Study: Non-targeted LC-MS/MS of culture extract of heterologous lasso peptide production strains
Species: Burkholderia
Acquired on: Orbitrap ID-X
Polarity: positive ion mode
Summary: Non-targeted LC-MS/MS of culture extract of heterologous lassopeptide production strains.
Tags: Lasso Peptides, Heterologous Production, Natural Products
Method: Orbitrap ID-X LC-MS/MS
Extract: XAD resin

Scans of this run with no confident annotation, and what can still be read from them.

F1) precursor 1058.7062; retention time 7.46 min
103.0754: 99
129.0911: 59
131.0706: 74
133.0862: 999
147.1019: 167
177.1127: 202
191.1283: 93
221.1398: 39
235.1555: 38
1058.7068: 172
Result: Best ion formula, uncertain: C49H104NO22+.
Fragment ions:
- 1058.7068 = C49H104NO22+ precursor
- 191.1283 = C9H19O4+
- 177.1127 = C8H17O4+
- 147.1019 = C7H15O3+
- 131.0706 = C6H11O3+
- 129.0911 = C7H13O2+
- 103.0754 = C5H11O2+

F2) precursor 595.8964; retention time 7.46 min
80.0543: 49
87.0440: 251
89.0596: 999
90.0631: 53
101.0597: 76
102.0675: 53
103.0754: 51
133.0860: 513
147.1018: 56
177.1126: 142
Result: Small ions: 147.1018 C7H15O3+, 103.0754 C5H11O2+, 101.0597 C5H9O2+, 89.0596 C4H9O2+, 87.0440 C4H7O2+.

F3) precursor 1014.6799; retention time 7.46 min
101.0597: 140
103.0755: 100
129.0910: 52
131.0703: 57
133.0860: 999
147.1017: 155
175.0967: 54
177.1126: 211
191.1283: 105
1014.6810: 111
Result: Small ions: 147.1017 C7H15O3+, 131.0703 C6H11O3+, 129.0910 C7H13O2+, 103.0755 C5H11O2+, 101.0597 C5H9O2+.

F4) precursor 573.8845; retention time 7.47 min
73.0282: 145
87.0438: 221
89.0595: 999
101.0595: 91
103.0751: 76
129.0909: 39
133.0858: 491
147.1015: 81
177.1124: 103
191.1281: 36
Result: Small ions: 147.1015 C7H15O3+, 103.0751 C5H11O2+, 101.0595 C5H9O2+, 89.0595 C4H9O2+, 87.0438 C4H7O2+, 73.0282 C3H5O2+.

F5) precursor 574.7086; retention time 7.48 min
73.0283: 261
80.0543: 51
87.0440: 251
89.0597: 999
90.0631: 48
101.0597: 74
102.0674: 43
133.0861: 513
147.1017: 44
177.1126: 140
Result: Small ions: 101.0597 C5H9O2+, 89.0597 C4H9O2+, 87.0440 C4H7O2+, 73.0283 C3H5O2+.

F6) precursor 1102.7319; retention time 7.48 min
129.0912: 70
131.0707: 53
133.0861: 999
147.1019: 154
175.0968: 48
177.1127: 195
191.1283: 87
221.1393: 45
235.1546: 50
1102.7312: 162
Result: Small ions: 147.1019 C7H15O3+, 131.0707 C6H11O3+, 129.0912 C7H13O2+.

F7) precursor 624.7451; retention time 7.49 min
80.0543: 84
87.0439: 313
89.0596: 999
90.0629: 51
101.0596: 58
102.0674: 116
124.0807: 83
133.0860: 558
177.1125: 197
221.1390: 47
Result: Small ions: 101.0596 C5H9O2+, 89.0596 C4H9O2+, 87.0439 C4H7O2+.

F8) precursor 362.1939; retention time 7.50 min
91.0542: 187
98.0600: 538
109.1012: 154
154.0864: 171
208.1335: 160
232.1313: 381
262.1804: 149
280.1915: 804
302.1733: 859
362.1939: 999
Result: Ion C18H29NNaO5+, likely [M+Na]+ of C18H29NO5; structure open. This ion alone may not settle the call.
Fragment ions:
- 362.1939 = C18H29NNaO5+ precursor
- 302.1733 = C16H25NNaO3+ loss of C2H4O2
- 280.1915 = C16H26NO3+ loss of C2H3NaO2
- 262.1804 = C16H24NO2+
- 232.1313 = C12H19NNaO2+
- 208.1335 = C12H18NO2+
- 154.0864 = C8H12NO2+
- 109.1012 = C8H13+
- 98.0600 = C5H8NO+
- 91.0542 = C7H7+

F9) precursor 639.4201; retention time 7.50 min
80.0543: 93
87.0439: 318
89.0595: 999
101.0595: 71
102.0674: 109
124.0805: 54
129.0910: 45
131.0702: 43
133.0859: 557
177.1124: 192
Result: Small ions: 101.0595 C5H9O2+, 89.0595 C4H9O2+, 87.0439 C4H7O2+.

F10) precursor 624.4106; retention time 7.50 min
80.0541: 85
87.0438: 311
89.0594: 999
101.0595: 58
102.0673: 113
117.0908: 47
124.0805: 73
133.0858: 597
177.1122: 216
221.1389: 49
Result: Small ions: 101.0595 C5H9O2+, 89.0594 C4H9O2+, 87.0438 C4H7O2+. Formula candidates: C34H58NO9+ 0.30.

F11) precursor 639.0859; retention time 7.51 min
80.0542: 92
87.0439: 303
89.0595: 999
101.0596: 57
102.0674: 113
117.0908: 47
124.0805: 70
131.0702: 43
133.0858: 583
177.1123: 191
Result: Small ions: 101.0596 C5H9O2+, 89.0595 C4H9O2+, 87.0439 C4H7O2+. Formula candidates: C26H23O19+ 0.37.

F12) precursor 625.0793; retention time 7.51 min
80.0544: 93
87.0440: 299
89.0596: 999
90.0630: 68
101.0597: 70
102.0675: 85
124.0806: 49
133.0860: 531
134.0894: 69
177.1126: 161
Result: Small ions: 101.0597 C5H9O2+, 89.0596 C4H9O2+, 87.0440 C4H7O2+. Formula candidates: C24H21N2O18+ 0.16; C27H22NaO16+ 0.09.

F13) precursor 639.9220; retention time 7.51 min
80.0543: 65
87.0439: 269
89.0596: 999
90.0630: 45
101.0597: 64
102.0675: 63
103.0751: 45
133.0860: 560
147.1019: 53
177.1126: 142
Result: Small ions: 147.1019 C7H15O3+, 101.0597 C5H9O2+, 89.0596 C4H9O2+, 87.0439 C4H7O2+.

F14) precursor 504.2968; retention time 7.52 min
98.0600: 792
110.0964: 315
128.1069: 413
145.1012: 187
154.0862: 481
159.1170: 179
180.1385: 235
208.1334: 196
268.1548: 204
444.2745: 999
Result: Ion C28H42NO7+, likely [M+H]+ of C28H41NO7; structure open.
Fragment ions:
- 444.2745 = C26H38NO5+ loss of C2H4O2
- 268.1548 = C14H22NO4+
- 208.1334 = C12H18NO2+
- 180.1385 = C11H18NO+
- 159.1170 = C12H15+
- 154.0862 = C8H12NO2+
- 145.1012 = C11H13+
- 128.1069 = C7H14NO+
- 110.0964 = C7H12N+
- 98.0600 = C5H8NO+
Possible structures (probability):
- CC(=O)OC(C)C=CC(=O)NC1CC(C)C(CC=C(C)C=CC2OC3(CC3)CC3(CO3)C2O)OC1C as [M+H]+ 0.18
- Spliceostatin B, C=C1CC(C=CC(C)=CCC2OC(C)C(NC(=O)C=CC(C)OC(C)=O)CC2C)OC(CC(=O)O)C1 as [M+H]+ 0.09
- COC1(C)CC2(CO2)C(O)C(C=CC(C)=CCC2OC(C)C(NC(=O)C=CC(C)OC(C)=O)CC2C)O1 as [M+H-H2O]+ 0.03
- none of these 0.70

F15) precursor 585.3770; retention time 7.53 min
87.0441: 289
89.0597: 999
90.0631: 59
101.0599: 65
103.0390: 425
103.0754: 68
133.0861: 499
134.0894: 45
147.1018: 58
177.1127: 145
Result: Formula candidates: C28H58O10P+ 0.50; C30H53N2O9+ 0.11. If right, neutral C28H57O10P, [M+H]+. Assuming C28H58O10P+: peaks explained: 177.1127 C8H17O4+, 147.1018 C7H15O3+, 103.0754 C5H11O2+, 103.0390 C4H7O3+, 101.0599 C5H9O2+, 89.0597 C4H9O2+, 87.0441 C4H7O2+.

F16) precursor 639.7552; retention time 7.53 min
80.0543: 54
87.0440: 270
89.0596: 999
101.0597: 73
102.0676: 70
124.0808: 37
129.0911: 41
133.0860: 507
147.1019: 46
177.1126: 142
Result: Small ions: 101.0597 C5H9O2+, 89.0596 C4H9O2+, 87.0440 C4H7O2+.

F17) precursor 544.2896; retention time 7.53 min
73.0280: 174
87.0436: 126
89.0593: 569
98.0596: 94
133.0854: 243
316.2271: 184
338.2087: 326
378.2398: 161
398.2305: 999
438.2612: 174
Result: Ion C28H43NNaO8+, likely [M+Na]+ of C28H43NO8; structure open. This scan alone may not settle the call.
Fragment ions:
- 438.2612 = C25H37NNaO4+
- 398.2305 = C22H33NNaO4+
- 378.2398 = C23H33NNaO2+
- 338.2087 = C20H29NNaO2+
- 316.2271 = C20H30NO2+
- 98.0596 = C5H8NO+
- 87.0436 = C4H7O2+
- 73.0280 = C3H5O2+

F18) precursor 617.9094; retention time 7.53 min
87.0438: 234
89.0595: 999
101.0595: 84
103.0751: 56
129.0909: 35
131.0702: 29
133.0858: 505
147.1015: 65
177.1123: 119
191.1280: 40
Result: Small ions: 147.1015 C7H15O3+, 103.0751 C5H11O2+, 101.0595 C5H9O2+, 89.0595 C4H9O2+, 87.0438 C4H7O2+.

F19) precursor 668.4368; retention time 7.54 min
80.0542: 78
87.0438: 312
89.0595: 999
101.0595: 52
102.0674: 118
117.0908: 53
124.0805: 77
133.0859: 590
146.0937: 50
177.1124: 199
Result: Small ions: 117.0908 C6H13O2+, 101.0595 C5H9O2+, 89.0595 C4H9O2+, 87.0438 C4H7O2+. Formula candidates: C36H62NO10+ 0.33.

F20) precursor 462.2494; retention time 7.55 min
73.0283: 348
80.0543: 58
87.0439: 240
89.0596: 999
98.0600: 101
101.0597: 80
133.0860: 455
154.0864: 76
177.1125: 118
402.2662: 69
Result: Ion formula C25H36NO7+; adduct and structure open. This scan alone may not settle the call.
Fragment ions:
- 154.0864 = C8H12NO2+
- 101.0597 = C5H9O2+
- 98.0600 = C5H8NO+
- 87.0439 = C4H7O2+
- 73.0283 = C3H5O2+

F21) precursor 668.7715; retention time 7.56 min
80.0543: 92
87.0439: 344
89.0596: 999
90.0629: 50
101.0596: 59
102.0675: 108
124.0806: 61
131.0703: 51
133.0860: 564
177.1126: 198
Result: Small ions: 131.0703 C6H11O3+, 101.0596 C5H9O2+, 89.0596 C4H9O2+, 87.0439 C4H7O2+.

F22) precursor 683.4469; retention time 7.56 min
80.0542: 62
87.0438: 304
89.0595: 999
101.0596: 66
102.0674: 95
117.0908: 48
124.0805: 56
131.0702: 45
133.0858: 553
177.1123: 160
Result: Small ions: 101.0596 C5H9O2+, 89.0595 C4H9O2+, 87.0438 C4H7O2+.

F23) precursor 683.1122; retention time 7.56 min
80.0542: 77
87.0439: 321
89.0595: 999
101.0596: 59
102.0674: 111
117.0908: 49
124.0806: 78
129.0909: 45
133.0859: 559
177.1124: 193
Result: Formula candidates: C28H27O20+ 0.56. If right, neutral C28H26O20, [M+H]+. Assuming C28H27O20+: assigned ions: 177.1124 C8H17O4+, 129.0909 C7H13O2+, 117.0908 C6H13O2+, 101.0596 C5H9O2+, 89.0595 C4H9O2+, 87.0439 C4H7O2+.

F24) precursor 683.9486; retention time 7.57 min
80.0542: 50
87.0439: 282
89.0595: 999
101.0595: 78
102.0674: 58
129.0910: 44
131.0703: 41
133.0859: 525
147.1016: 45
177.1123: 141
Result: Small ions: 101.0595 C5H9O2+, 89.0595 C4H9O2+, 87.0439 C4H7O2+.

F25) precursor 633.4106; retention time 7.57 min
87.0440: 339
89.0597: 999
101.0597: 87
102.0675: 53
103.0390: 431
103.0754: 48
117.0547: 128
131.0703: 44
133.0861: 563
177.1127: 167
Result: Small ions: 117.0547 C5H9O3+, 103.0390 C4H7O3+, 101.0597 C5H9O2+, 89.0597 C4H9O2+, 87.0440 C4H7O2+.

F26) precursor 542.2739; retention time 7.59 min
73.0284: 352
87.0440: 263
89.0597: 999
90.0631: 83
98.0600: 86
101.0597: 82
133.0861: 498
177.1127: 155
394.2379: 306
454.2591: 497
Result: Ion C28H41NNaO8+, likely [M+Na]+ of C28H41NO8; structure open. This scan alone may not settle the call.
Fragment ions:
- 454.2591 = C27H36NO5+ loss of CH5NaO3
- 394.2379 = C25H32NO3+
- 101.0597 = C5H9O2+
- 98.0600 = C5H8NO+
- 87.0440 = C4H7O2+
- 73.0284 = C3H5O2+
Possible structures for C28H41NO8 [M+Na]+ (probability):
- Thailanstatin D, CC(=O)OC(C)C=CC(=O)NC1CC(C)C(CC=C(C)C=CC2CC3(CO3)CC(CC(=O)O)O2)OC1C 0.11
- Spliceostatin D, C=C1CC(CC(=O)O)OC(C=CC(C)=CCC2OC(C)C(NC(=O)C=CC(C)OC(C)=O)CC2C)C1O 0.03
- none of these 0.86

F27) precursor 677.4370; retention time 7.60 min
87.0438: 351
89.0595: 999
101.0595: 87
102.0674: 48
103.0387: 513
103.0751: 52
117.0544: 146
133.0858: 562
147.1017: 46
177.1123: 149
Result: Small ions: 117.0544 C5H9O3+, 103.0751 C5H11O2+, 103.0387 C4H7O3+, 101.0595 C5H9O2+, 89.0595 C4H9O2+, 87.0438 C4H7O2+.

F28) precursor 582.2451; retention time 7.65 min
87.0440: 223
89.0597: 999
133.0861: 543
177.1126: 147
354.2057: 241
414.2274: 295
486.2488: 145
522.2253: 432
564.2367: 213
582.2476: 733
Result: Small ions: 89.0597 C4H9O2+, 87.0440 C4H7O2+. Formula candidates: C30H36N3O9+ 0.31.

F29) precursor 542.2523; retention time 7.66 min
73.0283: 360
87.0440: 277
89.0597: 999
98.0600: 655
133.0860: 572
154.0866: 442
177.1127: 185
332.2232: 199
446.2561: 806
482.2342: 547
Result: Best ion formula, uncertain: C27H41ClNO8+.
Fragment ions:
- 332.2232 = C20H30NO3+
- 154.0866 = C8H12NO2+
- 98.0600 = C5H8NO+
- 87.0440 = C4H7O2+
- 73.0283 = C3H5O2+

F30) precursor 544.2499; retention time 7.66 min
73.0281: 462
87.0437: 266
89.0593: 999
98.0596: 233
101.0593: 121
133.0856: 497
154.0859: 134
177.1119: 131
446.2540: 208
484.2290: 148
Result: Neutral losses: C2H4O2 to 484.2290. Small ions: 154.0859 C8H12NO2+, 101.0593 C5H9O2+, 98.0596 C5H8NO+, 89.0593 C4H9O2+, 87.0437 C4H7O2+, 73.0281 C3H5O2+.

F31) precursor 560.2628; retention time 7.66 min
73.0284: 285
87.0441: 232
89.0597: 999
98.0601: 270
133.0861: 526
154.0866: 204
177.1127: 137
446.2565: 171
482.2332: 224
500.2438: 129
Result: Ion C27H43ClNO9+, likely [M+H]+ of C27H42ClNO9; structure open. This scan alone may not settle the call.
Fragment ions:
- 177.1127 = C8H17O4+
- 154.0866 = C8H12NO2+
- 98.0601 = C5H8NO+
- 89.0597 = C4H9O2+
- 87.0441 = C4H7O2+
- 73.0284 = C3H5O2+

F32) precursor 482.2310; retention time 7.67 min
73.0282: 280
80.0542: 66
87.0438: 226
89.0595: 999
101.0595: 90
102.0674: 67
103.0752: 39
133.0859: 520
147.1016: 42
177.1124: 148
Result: Small ions: 101.0595 C5H9O2+, 89.0595 C4H9O2+, 87.0438 C4H7O2+, 73.0282 C3H5O2+. Formula candidates: C24H37NO7P+ 0.28.

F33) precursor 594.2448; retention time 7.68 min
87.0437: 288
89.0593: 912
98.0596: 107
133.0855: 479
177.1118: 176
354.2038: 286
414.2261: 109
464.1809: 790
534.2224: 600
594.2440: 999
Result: Ion C28H42ClNNaO9+, likely [M+Na]+ of C28H42ClNO9; structure open. This scan alone may not settle the call.
Fragment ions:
- 594.2440 = C28H42ClNNaO9+ precursor
- 534.2224 = C26H38ClNNaO7+ loss of C2H4O2
- 464.1809 = C22H32ClNNaO6+
- 177.1118 = C8H17O4+
- 98.0596 = C5H8NO+
- 89.0593 = C4H9O2+
- 87.0437 = C4H7O2+
Possible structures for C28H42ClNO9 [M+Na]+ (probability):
- Thailanstatin B, CC(=O)OC(C)C=CC(=O)NC1CC(C)C(CC=C(C)C=CC2OC(CC(=O)O)CC(O)(CCl)C2O)OC1C 0.31
- none of these 0.69

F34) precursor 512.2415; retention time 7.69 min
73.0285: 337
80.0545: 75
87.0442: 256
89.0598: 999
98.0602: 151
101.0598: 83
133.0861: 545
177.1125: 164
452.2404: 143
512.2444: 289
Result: Formula candidates: C25H39NO8P+ 0.58. If right, neutral C25H38NO8P, [M+H]+. Assuming C25H39NO8P+: peaks explained: 177.1125 C8H17O4+, 101.0598 C5H9O2+, 98.0602 C5H8NO+, 89.0598 C4H9O2+, 87.0442 C4H7O2+, 73.0285 C3H5O2+.
